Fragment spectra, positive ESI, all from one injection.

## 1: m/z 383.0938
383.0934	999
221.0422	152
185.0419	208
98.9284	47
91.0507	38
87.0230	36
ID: Likely formula C15H20O10 ([M+Na]+, ion C15H20NaO10+). Estimated probability 0.78. tR 48 s.
Structure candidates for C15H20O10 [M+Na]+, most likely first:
  Glucosyringic acid, COc1cc(C(=O)O)cc(OC)c1OC1OC(CO)C(O)C(O)C1O: 0.08
  COc1cc(C(=O)O)c(OC)cc1OC1OC(CO)C(O)C(O)C1O (in silico): 0.07
  Benzoic acid + 1O, 2MeO, O-Hex, COc1cc(C(=O)OC2OC(CO)C(O)C(O)C2O)cc(OC)c1O: 0.07
  COc1cc(C(=O)OC2OC(CO)C(O)C(O)C2O)cc(O)c1OC: 0.06
  something else: 0.72
Fragment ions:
  383.0934 C15H20NaO10+ precursor
  221.0422 C9H10NaO5+
  185.0419 C6H10NaO5+

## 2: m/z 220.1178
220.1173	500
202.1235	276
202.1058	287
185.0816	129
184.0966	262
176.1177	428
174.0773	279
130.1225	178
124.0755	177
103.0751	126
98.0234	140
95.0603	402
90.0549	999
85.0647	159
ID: Likely pantothenic acid, CC(C)(CO)C(O)C(=O)NCCC(=O)O (C9H17NO5, [M+H]+). Estimated probability 0.88. tR 33 s.
Structure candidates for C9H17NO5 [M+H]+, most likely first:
  pantothenic acid, CC(C)(CO)C(O)C(=O)NCCC(=O)O: 0.88
  something else: 0.12
Fragment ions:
  220.1173 C9H18NO5+ precursor
  185.0816 C9H13O4+ loss of H2O + NH3
  184.0966 C9H14NO3+ loss of 2 H2O
  130.1225 C7H16NO+ loss of C2H2O4
  124.0755 C7H10NO+ loss of C2H8O4
  103.0751 C5H11O2+ from *C(O)C(C)(C)CO
  98.0234 C4H4NO2+
  90.0549 C3H8NO2+
  85.0647 C5H9O+

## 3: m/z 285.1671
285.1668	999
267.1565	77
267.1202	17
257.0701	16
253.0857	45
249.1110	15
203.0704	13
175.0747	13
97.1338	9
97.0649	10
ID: Best ion formula, uncertain: C13H26NaO5+. tR 61 s.

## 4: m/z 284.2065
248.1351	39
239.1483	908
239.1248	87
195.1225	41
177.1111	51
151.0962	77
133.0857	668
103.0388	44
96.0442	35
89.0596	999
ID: [M+NH4]+ of C12H26O6; best candidate, uncertain: 3,6,9,12,15-Pentaoxaheptadecan-1-ol, CCOCCOCCOCCOCCOCCO. Likely class: Organooxygen compounds. Estimated probability 0.54. tR 55 s.
Structure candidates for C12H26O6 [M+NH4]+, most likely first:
  3,6,9,12,15-Pentaoxaheptadecan-1-ol, CCOCCOCCOCCOCCOCCO: 0.54
  something else: 0.46
Fragment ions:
  239.1483 C10H23O6+ loss of C2H7N
  195.1225 C8H19O5+ loss of C4H11NO
  151.0962 C6H15O4+
  133.0857 C6H13O3+
  103.0388 C4H7O3+
  89.0596 C4H9O2+

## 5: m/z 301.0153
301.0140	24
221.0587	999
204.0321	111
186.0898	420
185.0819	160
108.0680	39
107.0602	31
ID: Neutral losses: SO3 to 221.0587. Formula candidates: C10H10ClN4O3S+ 0.34. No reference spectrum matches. tR 34 s.

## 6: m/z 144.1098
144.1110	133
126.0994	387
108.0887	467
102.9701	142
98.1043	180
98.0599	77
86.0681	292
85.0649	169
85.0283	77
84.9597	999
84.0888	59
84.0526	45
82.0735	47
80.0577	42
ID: The ion is C8H15O2+. The selected precursor is its M+1 isotope peak. tR 62 s.

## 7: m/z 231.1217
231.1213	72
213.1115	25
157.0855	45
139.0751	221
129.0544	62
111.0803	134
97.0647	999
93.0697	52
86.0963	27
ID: Best ion formula, uncertain: C11H19O5+. Another ion of the same compound would help confirm this. Estimated probability 0.55. tR 51 s.
Fragment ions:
  231.1213 C11H19O5+ precursor
  157.0855 C8H13O3+ loss of C3H6O2
  139.0751 C8H11O2+ loss of C3H8O3
  129.0544 C6H9O3+
  111.0803 C7H11O+
  97.0647 C6H9O+
  93.0697 C7H9+

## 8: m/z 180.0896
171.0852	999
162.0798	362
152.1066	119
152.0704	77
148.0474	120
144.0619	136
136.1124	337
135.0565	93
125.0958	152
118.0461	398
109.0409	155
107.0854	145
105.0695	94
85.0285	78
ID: Neutral losses: H2O to 162.0798. Fragments with one fitting formula: 152.0704 C8H10NO2+, 107.0854 C8H11+, 105.0695 C8H9+. No formula scored well. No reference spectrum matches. tR 53 s.

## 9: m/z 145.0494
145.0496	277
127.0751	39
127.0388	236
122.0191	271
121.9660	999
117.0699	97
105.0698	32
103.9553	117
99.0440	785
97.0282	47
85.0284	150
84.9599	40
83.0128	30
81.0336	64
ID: The ion is C6H9O4+. tR 38 s.

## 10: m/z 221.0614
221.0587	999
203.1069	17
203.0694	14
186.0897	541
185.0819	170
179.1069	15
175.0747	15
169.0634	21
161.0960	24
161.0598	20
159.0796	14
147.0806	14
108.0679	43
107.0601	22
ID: Likely formula C10H9ClN4 ([M+H]+, ion C10H10ClN4+). Estimated probability 0.90. tR 45 s.
Fragment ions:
  221.0587 C10H10ClN4+ precursor
  186.0897 C10H10N4+•
  185.0819 C10H9N4+ loss of HCl
  107.0601 C6H7N2+

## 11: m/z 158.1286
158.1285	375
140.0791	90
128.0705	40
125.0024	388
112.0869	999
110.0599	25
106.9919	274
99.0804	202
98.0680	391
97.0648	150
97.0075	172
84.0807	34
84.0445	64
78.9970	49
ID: Best ion formula, uncertain: C7H16N3O+. Estimated probability 0.75. tR 41 s.
Fragment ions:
  158.1285 C7H16N3O+ precursor
  112.0869 C5H10N3+ loss of C2H6O
  99.0804 C6H11O+ loss of CH5N3
  97.0648 C6H9O+ loss of CH7N3
  84.0445 C4H6NO+ loss of C3H10N2

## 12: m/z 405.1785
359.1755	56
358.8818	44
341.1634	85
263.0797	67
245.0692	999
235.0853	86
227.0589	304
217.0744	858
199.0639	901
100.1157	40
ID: Formula candidates: C15H35O8P2+ 0.10. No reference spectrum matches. tR 54 s.

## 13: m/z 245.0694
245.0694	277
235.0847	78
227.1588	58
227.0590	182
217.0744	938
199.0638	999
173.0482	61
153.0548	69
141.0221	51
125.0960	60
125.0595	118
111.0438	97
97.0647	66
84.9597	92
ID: Likely metal adduct ion. Estimated probability 0.85. tR 55 s.

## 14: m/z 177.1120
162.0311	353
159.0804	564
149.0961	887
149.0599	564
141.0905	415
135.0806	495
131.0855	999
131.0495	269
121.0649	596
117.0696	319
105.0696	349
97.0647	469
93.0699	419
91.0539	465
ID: Likely formula C8H16O4 ([M+H]+, ion C8H17O4+). tR 41 s.

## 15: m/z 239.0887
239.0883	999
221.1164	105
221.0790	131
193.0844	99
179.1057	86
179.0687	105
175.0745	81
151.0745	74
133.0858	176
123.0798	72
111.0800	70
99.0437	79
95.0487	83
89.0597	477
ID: Likely formula C10H16O5 ([M+Na]+, ion C10H16NaO5+). This scan alone may not settle the call. Estimated probability 0.85. tR 67 s.
Fragment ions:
  239.0883 C10H16NaO5+ precursor
  221.0790 C10H14NaO4+ loss of H2O
  151.0745 C9H11O2+ loss of CH5NaO3
  133.0858 C6H13O3+
  111.0800 C7H11O+
  99.0437 C5H7O2+
  95.0487 C6H7O+
  89.0597 C4H9O2+

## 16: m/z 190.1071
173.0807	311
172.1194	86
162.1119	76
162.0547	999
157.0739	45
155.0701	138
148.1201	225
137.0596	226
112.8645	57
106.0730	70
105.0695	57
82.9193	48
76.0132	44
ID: The ion is C8H16NO4+. This scan alone may not settle the call. tR 71 s.

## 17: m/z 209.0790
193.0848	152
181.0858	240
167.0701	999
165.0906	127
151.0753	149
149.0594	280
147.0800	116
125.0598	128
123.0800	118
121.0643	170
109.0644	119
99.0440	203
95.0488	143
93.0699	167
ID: Best ion formula, uncertain: C9H14NaO4+. Another ion of the same compound would help confirm this. Estimated probability 0.83. tR 45 s.
Fragment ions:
  167.0701 C9H11O3+ loss of H3NaO
  151.0753 C9H11O2+ loss of H3NaO2
  149.0594 C9H9O2+ loss of H5NaO2
  125.0598 C7H9O2+ loss of C2H5NaO2
  121.0643 C8H9O+ loss of CH5NaO3
  109.0644 C7H9O+
  99.0440 C5H7O2+
  95.0488 C6H7O+
  93.0699 C7H9+

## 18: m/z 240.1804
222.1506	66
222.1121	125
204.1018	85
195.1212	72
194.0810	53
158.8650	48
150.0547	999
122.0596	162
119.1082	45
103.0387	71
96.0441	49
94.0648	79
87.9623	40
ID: The ion is C10H26NO5+. This scan alone may not settle the call. tR 36 s.

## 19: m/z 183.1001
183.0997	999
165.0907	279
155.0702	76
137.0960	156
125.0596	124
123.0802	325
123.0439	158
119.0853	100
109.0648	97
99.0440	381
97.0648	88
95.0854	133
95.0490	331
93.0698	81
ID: Neutral losses: H2O to 165.0907, CH2O2 + H2O to 119.0853. Fragments with one fitting formula: 155.0702 C8H11O3+, 137.0960 C9H13O+, 125.0596 C7H9O2+, 123.0439 C7H7O2+, 119.0853 C9H11+, 109.0648 C7H9O+, 99.0440 C5H7O2+, 97.0648 C6H9O+, 95.0854 C7H11+, 95.0490 C6H7O+, 93.0698 C7H9+. No formula scored well. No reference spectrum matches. tR 63 s.

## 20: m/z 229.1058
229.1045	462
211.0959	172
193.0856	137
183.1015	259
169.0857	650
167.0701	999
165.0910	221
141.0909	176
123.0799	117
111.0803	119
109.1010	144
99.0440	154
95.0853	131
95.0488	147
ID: Likely formula C11H16O5 ([M+H]+, ion C11H17O5+). This scan alone may not settle the call. Estimated probability 0.76. tR 39 s.
Fragment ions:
  229.1045 C11H17O5+ precursor
  211.0959 C11H15O4+ loss of H2O
  193.0856 C11H13O3+ loss of 2 H2O
  183.1015 C10H15O3+ loss of CH2O2
  169.0857 C9H13O3+ loss of C2H4O2
  167.0701 C9H11O3+ loss of C2H6O2
  165.0910 C10H13O2+ loss of CH2O2 + H2O
  141.0909 C8H13O2+ loss of C3H4O3
  111.0803 C7H11O+
  109.1010 C8H13+
  99.0440 C5H7O2+
  95.0853 C7H11+
  95.0488 C6H7O+

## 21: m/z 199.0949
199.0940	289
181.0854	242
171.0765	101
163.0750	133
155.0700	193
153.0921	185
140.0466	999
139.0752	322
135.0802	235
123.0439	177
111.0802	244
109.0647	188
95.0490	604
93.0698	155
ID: Neutral losses: H2O to 181.0854, 2 H2O to 163.0750. Fragments with one fitting formula: 171.0765 C7H11N2O3+, 155.0700 C8H11O3+, 123.0439 C7H7O2+, 111.0802 C7H11O+, 109.0647 C7H9O+, 95.0490 C6H7O+, 93.0698 C7H9+. No formula scored well. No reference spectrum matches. tR 43 s.

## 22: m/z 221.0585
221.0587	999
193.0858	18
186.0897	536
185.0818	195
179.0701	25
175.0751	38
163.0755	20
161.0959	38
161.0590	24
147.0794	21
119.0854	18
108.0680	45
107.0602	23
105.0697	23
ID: Likely formula C10H9ClN4 ([M+H]+, ion C10H10ClN4+). This scan alone may not settle the call. Estimated probability 0.84. tR 56 s.
Fragment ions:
  221.0587 C10H10ClN4+ precursor
  186.0897 C10H10N4+•
  185.0818 C10H9N4+ loss of HCl
  107.0602 C6H7N2+
  105.0697 C8H9+

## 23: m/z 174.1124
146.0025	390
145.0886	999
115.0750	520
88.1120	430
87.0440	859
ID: Likely formula C8H15NO3 ([M+H]+, ion C8H16NO3+). Estimated probability 0.92. tR 60 s.
Structure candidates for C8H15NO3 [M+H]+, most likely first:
  1,4,8-trioxaspiro[4.5]decan-6-ylmethanamine, NCC1COCCC12OCCO2: 0.10
  something else: 0.90
Fragment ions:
  115.0750 C6H11O2+ loss of C2H5NO
  88.1120 C5H14N+ loss of C3H2O3
  87.0440 C4H7O2+ loss of C4H9NO

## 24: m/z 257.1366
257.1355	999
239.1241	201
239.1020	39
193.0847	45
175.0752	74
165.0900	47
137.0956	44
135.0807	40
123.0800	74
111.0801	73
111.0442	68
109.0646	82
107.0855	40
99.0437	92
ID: Fragments with one fitting formula: 111.0442 C6H7O2+, 109.0646 C7H9O+, 107.0855 C8H11+. No formula scored well. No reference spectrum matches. tR 64 s.

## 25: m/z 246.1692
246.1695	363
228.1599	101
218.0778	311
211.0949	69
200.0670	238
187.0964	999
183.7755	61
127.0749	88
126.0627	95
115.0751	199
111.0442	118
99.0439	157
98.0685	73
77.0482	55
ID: Likely formula C12H24NO4 ([M]+, ion C12H24NO4+). Likely class: Organonitrogen compounds. Estimated probability 0.87. tR 58 s.
Fragment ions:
  246.1695 C12H24NO4+ precursor
  228.1599 C12H22NO3+ loss of H2O
  187.0964 C9H15O4+ loss of C3H9N
  127.0749 C7H11O2+
  115.0751 C6H11O2+
  111.0442 C6H7O2+
  99.0439 C5H7O2+

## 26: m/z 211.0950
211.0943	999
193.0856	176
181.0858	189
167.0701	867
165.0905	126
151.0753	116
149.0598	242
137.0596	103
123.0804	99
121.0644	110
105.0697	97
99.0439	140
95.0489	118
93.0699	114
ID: Best ion formula, uncertain: C9H16NaO4+. This scan alone may not settle the call. tR 38 s.

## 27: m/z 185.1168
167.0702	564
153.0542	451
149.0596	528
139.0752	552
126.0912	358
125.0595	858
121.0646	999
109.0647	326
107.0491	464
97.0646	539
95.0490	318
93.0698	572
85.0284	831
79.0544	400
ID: Likely formula C10H16O3 ([M+H]+, ion C10H17O3+). Estimated probability 0.80. tR 37 s.
Fragment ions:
  139.0752 C8H11O2+ loss of C2H6O
  125.0595 C7H9O2+ loss of C3H8O
  121.0646 C8H9O+ loss of C2H8O2
  109.0647 C7H9O+ loss of C3H8O2
  107.0491 C7H7O+ loss of C3H10O2
  97.0646 C6H9O+ loss of C4H8O2
  95.0490 C6H7O+ loss of C4H10O2
  93.0698 C7H9+ loss of C3H8O3
  85.0284 C4H5O2+
  79.0544 C6H7+

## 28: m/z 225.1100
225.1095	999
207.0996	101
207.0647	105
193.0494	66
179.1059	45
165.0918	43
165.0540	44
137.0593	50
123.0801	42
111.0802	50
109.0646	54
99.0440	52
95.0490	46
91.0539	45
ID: Best ion formula, uncertain: C10H18NaO4+. This scan alone may not settle the call. Estimated probability 0.75. tR 62 s.
Fragment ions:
  225.1095 C10H18NaO4+ precursor
  207.0996 C10H16NaO3+ loss of H2O
  137.0593 C8H9O2+ loss of C2H9NaO2
  111.0802 C7H11O+
  109.0646 C7H9O+
  99.0440 C5H7O2+
  95.0490 C6H7O+
  91.0539 C7H7+

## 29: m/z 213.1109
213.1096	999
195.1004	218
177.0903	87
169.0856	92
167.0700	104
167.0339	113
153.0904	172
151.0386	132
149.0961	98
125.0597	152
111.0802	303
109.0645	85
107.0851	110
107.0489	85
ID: Neutral losses: H2O to 195.1004, C2H6O to 167.0700, C2H4O2 to 153.0904, CH2O2 + H2O to 149.0961. Fragments with one fitting formula: 149.0961 C10H13O+, 125.0597 C7H9O2+, 111.0802 C7H11O+, 107.0851 C8H11+, 107.0489 C7H7O+. No formula scored well. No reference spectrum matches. tR 69 s.

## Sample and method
Study organism: Homo sapiens
MS platform: Q Exactive
Material: surface swab
Setting: house
Extract: ethanol
Project: Homechem LCMS data
Accession: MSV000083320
